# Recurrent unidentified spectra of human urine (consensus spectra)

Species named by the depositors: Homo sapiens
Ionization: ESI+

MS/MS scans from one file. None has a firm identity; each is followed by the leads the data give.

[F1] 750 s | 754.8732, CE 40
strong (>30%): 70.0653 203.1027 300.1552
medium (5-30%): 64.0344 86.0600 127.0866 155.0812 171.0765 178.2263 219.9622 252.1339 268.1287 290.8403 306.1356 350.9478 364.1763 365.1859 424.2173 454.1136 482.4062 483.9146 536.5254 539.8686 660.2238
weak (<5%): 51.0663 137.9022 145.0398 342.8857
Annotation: Low-mass fragments fit 171.0765 C7H11N2O3+, 127.0866 C6H11N2O+, 86.0600 C4H8NO+, 70.0653 C4H8N+. Commonly read as 70.0653 (proline immonium), though other structures fit.

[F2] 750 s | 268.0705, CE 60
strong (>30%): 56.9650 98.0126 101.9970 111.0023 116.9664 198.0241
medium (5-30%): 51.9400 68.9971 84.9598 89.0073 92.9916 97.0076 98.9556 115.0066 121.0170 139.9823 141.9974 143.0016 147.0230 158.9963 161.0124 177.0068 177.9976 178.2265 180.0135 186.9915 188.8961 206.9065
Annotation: Precursor loses C3H9NO2 to 177.0068.

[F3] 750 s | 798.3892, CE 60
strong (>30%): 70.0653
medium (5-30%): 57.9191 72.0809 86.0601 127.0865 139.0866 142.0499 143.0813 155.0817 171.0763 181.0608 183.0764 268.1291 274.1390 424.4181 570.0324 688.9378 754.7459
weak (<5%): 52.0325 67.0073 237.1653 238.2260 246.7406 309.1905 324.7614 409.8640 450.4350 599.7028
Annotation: Low-mass fragments fit 171.0763 C7H11N2O3+, 155.0817 C7H11N2O2+, 143.0813 C6H11N2O2+, 142.0499 C6H8NO3+, 139.0866 C7H11N2O+, 127.0865 C6H11N2O+, 86.0601 C4H8NO+, 72.0809 C4H10N+, 70.0653 C4H8N+. Commonly read as 70.0653 (proline immonium), though other structures fit.

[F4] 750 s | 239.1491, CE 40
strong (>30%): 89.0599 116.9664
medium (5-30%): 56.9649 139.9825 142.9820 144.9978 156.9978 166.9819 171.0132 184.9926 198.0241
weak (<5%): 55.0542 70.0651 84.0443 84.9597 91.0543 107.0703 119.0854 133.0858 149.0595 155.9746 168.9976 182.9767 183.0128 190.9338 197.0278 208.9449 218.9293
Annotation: [M+H]+ of C10H22O6; a weak lead is pentaethylene glycol, OCCOCCOCCOCCOCCO or something close to it. (p = 0.58).
Candidates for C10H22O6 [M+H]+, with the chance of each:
pentaethylene glycol, OCCOCCOCCOCCOCCO (43%)
none of these (57%)
Peaks:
89.0599 = C4H9O2+

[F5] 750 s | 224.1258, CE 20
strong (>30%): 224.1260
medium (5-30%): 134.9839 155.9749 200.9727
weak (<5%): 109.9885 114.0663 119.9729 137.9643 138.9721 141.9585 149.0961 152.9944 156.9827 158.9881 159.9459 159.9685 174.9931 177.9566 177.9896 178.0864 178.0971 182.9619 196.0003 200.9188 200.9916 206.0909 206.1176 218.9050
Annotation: Unassigned.

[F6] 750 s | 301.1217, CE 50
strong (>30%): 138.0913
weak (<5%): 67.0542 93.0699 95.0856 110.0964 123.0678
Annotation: C13H21N2O4S+; most likely C13H20N2O4S as [M+H]+. No structure assigned. Likely class: Carboxylic acids and derivatives. (p = 0.85).
Peaks:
138.0913 = C8H12NO+

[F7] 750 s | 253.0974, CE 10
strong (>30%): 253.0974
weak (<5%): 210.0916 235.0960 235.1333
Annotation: C15H13N2O2+; most likely C15H12N2O2 as [M+H]+. No structure assigned. (p = 0.84).
Candidates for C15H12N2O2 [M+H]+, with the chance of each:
2-Hydroxycarbamazepine, NC(=O)N1c2ccccc2C=Cc2cc(O)ccc21 (26%)
Carbamazepine-10,11-epoxide, NC(=O)N1c2ccccc2C2OC2c2ccccc21 (3%)
none of these (71%)
Peaks:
210.0916 = C14H12NO+ (loss of HNCO)
253.0974 = C15H13N2O2+ precursor

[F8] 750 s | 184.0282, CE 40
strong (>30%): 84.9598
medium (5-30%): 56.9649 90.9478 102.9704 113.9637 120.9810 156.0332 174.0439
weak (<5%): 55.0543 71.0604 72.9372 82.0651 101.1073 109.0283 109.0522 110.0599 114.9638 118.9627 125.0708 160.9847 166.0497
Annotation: Reads as inorganic or metal-containing ion. (p = 0.80)

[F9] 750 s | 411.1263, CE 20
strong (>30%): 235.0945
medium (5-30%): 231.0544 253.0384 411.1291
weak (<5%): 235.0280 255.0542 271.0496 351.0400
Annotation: C17H24NaO10+; most likely C17H24O10 as [M+Na]+. No structure assigned. (p = 0.86).
Peaks:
235.0945 = C11H16NaO4+
411.1291 = C17H24NaO10+ precursor

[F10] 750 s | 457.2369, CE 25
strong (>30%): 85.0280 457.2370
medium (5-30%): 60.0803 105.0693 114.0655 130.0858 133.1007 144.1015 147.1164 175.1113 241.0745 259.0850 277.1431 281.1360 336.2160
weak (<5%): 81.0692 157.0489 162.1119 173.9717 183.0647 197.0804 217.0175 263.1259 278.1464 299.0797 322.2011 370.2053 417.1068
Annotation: Tentative composition C22H37N2O6S+. (p = 0.58).
Peaks:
60.0803 = C3H10N+
81.0692 = C6H9+
85.0280 = C4H5O2+
105.0693 = C8H9+
130.0858 = C6H12NO2+
133.1007 = C10H13+
144.1015 = C7H14NO2+
147.1164 = C11H15+
162.1119 = C7H16NO3+
175.1113 = C12H15O+
183.0647 = C9H11O4+
197.0804 = C10H13O4+
241.0745 = C8H17O6S+
277.1431 = C16H21O4+
281.1360 = C19H21S+
322.2011 = C18H28NO4+
370.2053 = C19H32NO4S+ (loss of C3H5NO2)
457.2370 = C22H37N2O6S+ precursor

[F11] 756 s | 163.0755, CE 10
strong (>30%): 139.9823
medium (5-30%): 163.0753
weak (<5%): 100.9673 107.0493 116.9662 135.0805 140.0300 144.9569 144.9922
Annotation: Tentative composition C10H11O2+. The call may need more than this one scan. Much of the strong signal is not assigned to this ion.

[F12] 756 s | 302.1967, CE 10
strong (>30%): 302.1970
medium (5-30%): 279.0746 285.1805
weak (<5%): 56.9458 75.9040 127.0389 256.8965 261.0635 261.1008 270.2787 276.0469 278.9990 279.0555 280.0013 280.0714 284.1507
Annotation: The ion is C15H28NO5+. This scan alone may not settle the call.

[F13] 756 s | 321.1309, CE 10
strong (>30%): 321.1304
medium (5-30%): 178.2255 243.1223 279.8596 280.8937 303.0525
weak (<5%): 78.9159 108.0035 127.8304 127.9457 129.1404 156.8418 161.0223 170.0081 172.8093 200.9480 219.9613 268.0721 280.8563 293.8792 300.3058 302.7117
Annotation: Tentative composition C12H26KO7+. Another ion of the same compound would help confirm this.

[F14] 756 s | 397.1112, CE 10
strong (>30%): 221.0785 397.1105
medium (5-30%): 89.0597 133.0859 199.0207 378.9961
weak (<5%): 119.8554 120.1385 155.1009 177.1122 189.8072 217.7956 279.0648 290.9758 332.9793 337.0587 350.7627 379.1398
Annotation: C16H22NaO10+; most likely C16H22O10 as [M+Na]+. No structure assigned. This scan alone may not settle the call. (p = 0.88).
Peaks:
89.0597 = C4H9O2+
133.0859 = C6H13O3+
199.0207 = C6H8NaO6+
221.0785 = C10H14NaO4+
397.1105 = C16H22NaO10+ precursor

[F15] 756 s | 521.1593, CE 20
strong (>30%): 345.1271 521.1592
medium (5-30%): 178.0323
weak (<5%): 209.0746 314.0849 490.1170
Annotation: Precursor loses C6H8O6 to 345.1271. Tentative formulas, best first: C24H29N2O9S+, score 0.65. Under C24H29N2O9S+: fragment formulas: 490.1170 C23H24NO9S+, 345.1271 C18H21N2O3S+, 314.0849 C17H16NO3S+, 209.0746 C10H13N2OS+, 178.0323 C9H8NOS+.

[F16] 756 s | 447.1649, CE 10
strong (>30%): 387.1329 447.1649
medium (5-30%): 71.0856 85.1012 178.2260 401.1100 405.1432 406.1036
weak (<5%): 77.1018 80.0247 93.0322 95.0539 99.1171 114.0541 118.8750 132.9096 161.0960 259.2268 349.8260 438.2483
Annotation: Low-mass fragments fit 161.0960 C11H13O+, 99.1171 C7H15+, 85.1012 C6H13+, 71.0856 C5H11+.

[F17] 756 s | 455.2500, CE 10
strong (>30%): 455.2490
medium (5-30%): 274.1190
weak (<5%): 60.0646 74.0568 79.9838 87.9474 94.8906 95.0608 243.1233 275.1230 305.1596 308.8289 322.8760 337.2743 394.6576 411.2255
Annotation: Tentative composition C20H39O11+. Another ion of the same compound would help confirm this.

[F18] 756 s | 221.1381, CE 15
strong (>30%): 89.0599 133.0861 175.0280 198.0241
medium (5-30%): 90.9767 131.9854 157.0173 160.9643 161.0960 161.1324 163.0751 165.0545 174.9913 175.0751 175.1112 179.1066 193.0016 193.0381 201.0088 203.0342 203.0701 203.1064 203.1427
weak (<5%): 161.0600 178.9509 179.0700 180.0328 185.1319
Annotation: C10H21O5+; most likely C10H20O5 as [M+H]+. No structure assigned.

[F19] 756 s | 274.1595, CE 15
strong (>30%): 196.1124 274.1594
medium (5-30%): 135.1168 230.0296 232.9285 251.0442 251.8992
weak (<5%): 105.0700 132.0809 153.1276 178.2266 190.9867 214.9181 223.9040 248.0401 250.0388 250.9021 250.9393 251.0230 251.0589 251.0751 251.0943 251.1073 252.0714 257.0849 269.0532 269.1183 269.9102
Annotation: Tentative composition C20H20N+.
